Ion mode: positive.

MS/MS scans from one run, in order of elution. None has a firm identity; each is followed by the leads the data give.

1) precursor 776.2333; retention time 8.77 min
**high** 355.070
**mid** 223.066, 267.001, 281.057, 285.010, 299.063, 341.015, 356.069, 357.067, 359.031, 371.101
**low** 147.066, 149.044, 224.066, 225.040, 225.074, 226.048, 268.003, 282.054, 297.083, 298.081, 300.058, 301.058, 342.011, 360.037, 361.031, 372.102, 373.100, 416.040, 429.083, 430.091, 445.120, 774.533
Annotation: Likely siloxane background ion.

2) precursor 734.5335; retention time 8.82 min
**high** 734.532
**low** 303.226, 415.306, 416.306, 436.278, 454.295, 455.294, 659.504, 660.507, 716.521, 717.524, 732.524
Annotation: C44H73NNaO6+; most likely C44H73NO6 as [M+Na]+. No structure assigned. Class: Steroids and steroid derivatives. This scan alone may not settle the call.
Candidates for C44H73NO6 [M+Na]+, with the chance of each: 39% CCCCCC=CCC=CCCCCCCCC(=O)OC1CCC2(C)C(CCC3C2CC(O)C2(C)C(C(C)CCC(=O)NCC(=O)O)CCC32)C1 | 5% CCCCCC=CCC=CCCCCCCCC(=O)OC1CCC2(C)C(C1)CC(O)C1C2CCC2(C)C(C(C)CCC(=O)NCC(=O)O)CCC12 (in silico) | 56% something else
Fragment ions: 734.532: C44H73NNaO6+ (precursor) | 716.521: C44H71NNaO5+ (H2O lost) | 659.504: C44H67O4+ (H6NNaO2 lost) | 454.295: C28H40NO4+ | 416.306: C28H41NaO+• | 415.306: C23H43O6+

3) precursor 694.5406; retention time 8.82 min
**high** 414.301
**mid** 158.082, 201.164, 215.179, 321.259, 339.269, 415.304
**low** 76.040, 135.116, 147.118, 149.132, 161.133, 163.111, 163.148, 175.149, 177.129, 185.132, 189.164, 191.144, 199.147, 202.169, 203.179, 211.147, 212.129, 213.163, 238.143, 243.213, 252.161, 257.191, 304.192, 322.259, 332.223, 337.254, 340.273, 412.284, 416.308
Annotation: Tentatively CCCCCC=CCC=CCCCCCCCC(=O)OC1CCC2(C)C(CCC3C2CC(O)C2(C)C(C(C)CCC(=O)NCC(=O)O)CCC32)C1 or a related isomer (C44H73NO6, [M+H-H2O]+).
Candidates for C44H73NO6 [M+H-H2O]+, with the chance of each: 57% CCCCCC=CCC=CCCCCCCCC(=O)OC1CCC2(C)C(CCC3C2CC(O)C2(C)C(C(C)CCC(=O)NCC(=O)O)CCC32)C1 | 43% something else
Fragment ions: 414.301: C26H40NO3+ | 412.284: C26H38NO3+ | 339.269: C24H35O+ | 337.254: C24H33O+ | 321.259: C24H33+ | 215.179: C16H23+ | 213.163: C16H21+ | 212.129: C11H18NO3+ | 203.179: C15H23+ | 201.164: C15H21+ | 199.147: C15H19+ | 191.144: C13H19O+ | 189.164: C14H21+ | 185.132: C14H17+ | 175.149: C13H19+ | 163.148: C12H19+ | 161.133: C12H17+ | 158.082: C7H12NO3+ | 149.132: C11H17+ | 147.118: C11H15+ | 135.116: C10H15+

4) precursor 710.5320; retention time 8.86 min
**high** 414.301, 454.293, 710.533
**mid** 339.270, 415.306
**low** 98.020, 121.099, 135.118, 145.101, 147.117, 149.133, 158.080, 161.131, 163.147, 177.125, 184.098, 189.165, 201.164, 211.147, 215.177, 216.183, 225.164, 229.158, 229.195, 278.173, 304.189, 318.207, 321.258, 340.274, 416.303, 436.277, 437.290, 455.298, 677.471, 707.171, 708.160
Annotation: C42H73NNaO6+; most likely C42H73NO6 as [M+Na]+. No structure assigned. Class: Steroids and steroid derivatives.
Candidates for C42H73NO6 [M+Na]+, with the chance of each: 24% CCCCCCCCCCCCCCCC(=O)OC1CCC2(C)C(CCC3C2CC(O)C2(C)C(C(C)CCC(=O)NCC(=O)O)CCC32)C1 | 8% CCCCCCCCCCCCCCCC(=O)OC1CCC2(C)C(C1)CC(O)C1C2CCC2(C)C(C(C)CCC(=O)NCC(=O)O)CCC12 (in silico) | 4% CCCCCCCCCCCCCCCC(=O)OC1CC2CC(O)CCC2(C)C2CCC3(C)C(C(C)CCC(=O)NCC(=O)O)CCC3C12 (in silico) | 64% something else
Fragment ions: 710.533: C42H73NNaO6+ (precursor) | 454.293: C26H41NNaO4+ | 414.301: C26H40NO3+ | 321.258: C24H33+ | 318.207: C19H28NO3+ | 304.189: C16H27NNaO3+ | 229.158: C16H21O+ | 225.164: C17H21+ | 211.147: C16H19+ | 201.164: C15H21+ | 147.117: C11H15+ | 145.101: C11H13+ | 135.118: C10H15+

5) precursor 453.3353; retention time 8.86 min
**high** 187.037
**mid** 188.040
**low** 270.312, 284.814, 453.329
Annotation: Tentative composition C28H46NaO3+. Another ion of the same compound would help confirm this.
Fragment ions: 453.329: C28H46NaO3+ (precursor) | 187.037: C9H8NaO3+

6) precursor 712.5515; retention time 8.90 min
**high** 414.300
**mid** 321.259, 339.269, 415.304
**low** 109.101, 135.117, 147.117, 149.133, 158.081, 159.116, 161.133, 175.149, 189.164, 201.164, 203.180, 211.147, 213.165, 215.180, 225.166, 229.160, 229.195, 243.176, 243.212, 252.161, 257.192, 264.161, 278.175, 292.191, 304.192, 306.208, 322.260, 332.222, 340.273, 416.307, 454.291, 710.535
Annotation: Tentatively CCCCCC=CCC=CCCCCCCCC(=O)OC1CCC2(C)C(CCC3C2CC(O)C2(C)C(C(C)CCC(=O)NCC(=O)O)CCC32)C1 or a related isomer (C44H73NO6, [M+H]+). Class: Steroids and steroid derivatives.
Candidates for C44H73NO6 [M+H]+, with the chance of each: 59% CCCCCC=CCC=CCCCCCCCC(=O)OC1CCC2(C)C(CCC3C2CC(O)C2(C)C(C(C)CCC(=O)NCC(=O)O)CCC32)C1 | 41% something else
Fragment ions: 414.300: C26H40NO3+ | 339.269: C24H35O+ | 321.259: C24H33+ | 278.175: C16H24NO3+ | 243.212: C18H27+ | 229.160: C16H21O+ | 215.180: C16H23+ | 211.147: C16H19+ | 201.164: C15H21+ | 175.149: C13H19+ | 158.081: C7H12NO3+ | 147.117: C11H15+ | 135.117: C10H15+

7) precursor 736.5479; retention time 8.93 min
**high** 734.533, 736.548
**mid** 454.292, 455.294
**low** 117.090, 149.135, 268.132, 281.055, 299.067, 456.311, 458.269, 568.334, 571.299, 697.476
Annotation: Composition C44H75NNaO6+; not identified further. This scan alone may not settle the call.

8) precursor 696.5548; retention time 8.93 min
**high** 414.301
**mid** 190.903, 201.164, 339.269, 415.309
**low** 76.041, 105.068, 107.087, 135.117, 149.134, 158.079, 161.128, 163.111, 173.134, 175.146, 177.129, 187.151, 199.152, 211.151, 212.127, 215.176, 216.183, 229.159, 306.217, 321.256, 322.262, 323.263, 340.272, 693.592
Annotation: Fragments with one fitting formula: 161.128 C7H17N2O2+, 135.117 C10H15+. No confident formula. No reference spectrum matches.

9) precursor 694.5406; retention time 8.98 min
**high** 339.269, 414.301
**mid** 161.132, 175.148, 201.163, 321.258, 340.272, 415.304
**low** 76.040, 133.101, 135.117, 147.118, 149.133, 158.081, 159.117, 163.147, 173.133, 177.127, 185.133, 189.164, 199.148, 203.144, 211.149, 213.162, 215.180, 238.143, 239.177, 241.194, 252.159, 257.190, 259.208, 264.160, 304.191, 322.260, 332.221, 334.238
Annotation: Tentatively CCCCCC=CCC=CCCCCCCCC(=O)OC1CCC2(C)C(CCC3C2CC(O)C2(C)C(C(C)CCC(=O)NCC(=O)O)CCC32)C1 or a related isomer (C44H73NO6, [M+H-H2O]+).
Candidates for C44H73NO6 [M+H-H2O]+, with the chance of each: 56% CCCCCC=CCC=CCCCCCCCC(=O)OC1CCC2(C)C(CCC3C2CC(O)C2(C)C(C(C)CCC(=O)NCC(=O)O)CCC32)C1 | 44% something else
Fragment ions: 414.301: C26H40NO3+ | 339.269: C24H35O+ | 334.238: C20H32NO3+ | 321.258: C24H33+ | 304.191: C18H26NO3+ | 264.160: C15H22NO3+ | 257.190: C18H25O+ | 238.143: C13H20NO3+ | 215.180: C16H23+ | 211.149: C16H19+ | 201.163: C15H21+ | 199.148: C15H19+ | 189.164: C14H21+ | 185.133: C14H17+ | 177.127: C12H17O+ | 175.148: C13H19+ | 173.133: C13H17+ | 161.132: C12H17+ | 159.117: C12H15+ | 158.081: C7H12NO3+ | 149.133: C11H17+ | 135.117: C10H15+ | 133.101: C10H13+ | 76.040: C2H6NO2+

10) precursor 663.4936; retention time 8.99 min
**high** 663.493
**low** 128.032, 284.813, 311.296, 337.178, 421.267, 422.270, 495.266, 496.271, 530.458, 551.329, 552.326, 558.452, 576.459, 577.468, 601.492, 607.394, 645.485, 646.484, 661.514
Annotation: Tentatively Topostin D (D640), CCCCCCCCCCCCCC(CC(=O)NCC(=O)NC(CO)C(=O)O)OC(=O)CCCCCCCCCCCC(C)C or a related isomer (C36H68N2O7, [M+Na]+).
Candidates for C36H68N2O7 [M+Na]+, with the chance of each: 30% CC(C)CCCCCCCCCCCC(=O)OC(CCCCCCCCCCC(C)C)CC(=O)NCC(=O)NC(CO)C(=O)O | 6% Topostin D (D640), CCCCCCCCCCCCCC(CC(=O)NCC(=O)NC(CO)C(=O)O)OC(=O)CCCCCCCCCCCC(C)C | 3% NAGlySer 15:0/16:0, CCCCCCCCCCCCCCC(=O)OC(CCCCCCCC)CCCCCCC(=O)NCC(=O)NC(CO)C(=O)O | 61% something else
Fragment ions: 663.493: C36H68N2NaO7+ (precursor) | 601.492: C35H66N2NaO4+ (CH2O3 lost) | 576.459: C33H63NNaO5+ (C3H5NO2 lost) | 558.452: C35H60NO4+ (CH8NNaO3 lost) | 530.458: C34H60NO3+ (C2H8NNaO4 lost) | 421.267: C21H38N2NaO5+ | 128.032: C3H7NNaO3+

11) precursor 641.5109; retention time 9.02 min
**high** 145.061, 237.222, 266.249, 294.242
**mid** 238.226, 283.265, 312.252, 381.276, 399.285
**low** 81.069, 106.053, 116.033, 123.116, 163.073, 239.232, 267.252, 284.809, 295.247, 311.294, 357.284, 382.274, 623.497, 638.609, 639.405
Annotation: C36H69N2O7+; most likely C36H68N2O7 as [M+H]+. No structure assigned. Class: Carboxylic acids and derivatives.
Candidates for C36H68N2O7 [M+H]+, with the chance of each: 21% Topostin D (D640), CCCCCCCCCCCCCC(CC(=O)NCC(=O)NC(CO)C(=O)O)OC(=O)CCCCCCCCCCCC(C)C | 20% CC(C)CCCCCCCCCCCC(=O)OC(CCCCCCCCCCC(C)C)CC(=O)NCC(=O)NC(CO)C(=O)O | 13% NAGlySer 15:0/16:0, CCCCCCCCCCCCCCC(=O)OC(CCCCCCCC)CCCCCCC(=O)NCC(=O)NC(CO)C(=O)O | 46% something else
Fragment ions: 399.285: C21H39N2O5+ | 381.276: C21H37N2O4+ | 294.242: C18H32NO2+ | 266.249: C17H32NO+ | 237.222: C16H29O+ | 145.061: C5H9N2O3+ | 123.116: C9H15+ | 81.069: C6H9+

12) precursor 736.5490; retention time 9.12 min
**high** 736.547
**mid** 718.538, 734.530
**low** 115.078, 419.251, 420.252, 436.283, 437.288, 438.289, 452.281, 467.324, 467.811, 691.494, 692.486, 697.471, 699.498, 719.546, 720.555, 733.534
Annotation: C44H75NNaO6+; most likely C44H75NO6 as [M+Na]+. No structure assigned. Class: Steroids and steroid derivatives. This scan alone may not settle the call.
Fragment ions: 736.547: C44H75NNaO6+ (precursor) | 719.546: C44H74NNaO5+• | 718.538: C44H73NNaO5+ (H2O lost) | 692.486: C41H67NNaO6+ (C3H8 lost) | 437.288: C23H42NaO6+ | 436.283: C26H39NNaO3+ | 420.252: C25H35NNaO3+

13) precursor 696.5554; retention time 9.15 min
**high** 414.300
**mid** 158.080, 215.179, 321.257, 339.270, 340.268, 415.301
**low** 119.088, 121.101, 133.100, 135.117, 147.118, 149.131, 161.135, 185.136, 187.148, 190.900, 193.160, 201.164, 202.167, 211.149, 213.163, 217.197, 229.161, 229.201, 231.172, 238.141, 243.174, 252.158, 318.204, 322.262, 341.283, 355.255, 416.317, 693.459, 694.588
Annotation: Tentative composition C44H74NO5+.
Fragment ions: 416.317: C26H42NO3+ | 414.300: C26H40NO3+ | 321.257: C24H33+ | 243.174: C17H23O+ | 215.179: C16H23+ | 213.163: C16H21+ | 211.149: C16H19+ | 201.164: C15H21+ | 193.160: C13H21O+ | 187.148: C14H19+ | 158.080: C7H12NO3+ | 147.118: C11H15+ | 135.117: C10H15+ | 121.101: C9H13+

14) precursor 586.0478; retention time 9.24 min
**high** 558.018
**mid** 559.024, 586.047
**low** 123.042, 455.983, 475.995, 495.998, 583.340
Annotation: No confident formula. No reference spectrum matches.

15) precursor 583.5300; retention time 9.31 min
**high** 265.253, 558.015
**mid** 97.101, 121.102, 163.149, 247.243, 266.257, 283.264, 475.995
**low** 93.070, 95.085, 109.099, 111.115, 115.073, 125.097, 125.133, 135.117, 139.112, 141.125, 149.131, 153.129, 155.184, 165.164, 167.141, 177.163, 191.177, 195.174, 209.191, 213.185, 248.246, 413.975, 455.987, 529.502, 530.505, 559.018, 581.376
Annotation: Composition C36H71O5+; not identified further. This scan alone may not settle the call.

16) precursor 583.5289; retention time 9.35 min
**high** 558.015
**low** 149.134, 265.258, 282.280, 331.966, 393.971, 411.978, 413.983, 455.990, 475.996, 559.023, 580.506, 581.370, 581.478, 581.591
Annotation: Composition C36H71O5+; not identified further. This scan alone may not settle the call. Much of the strong signal is not assigned to this ion.
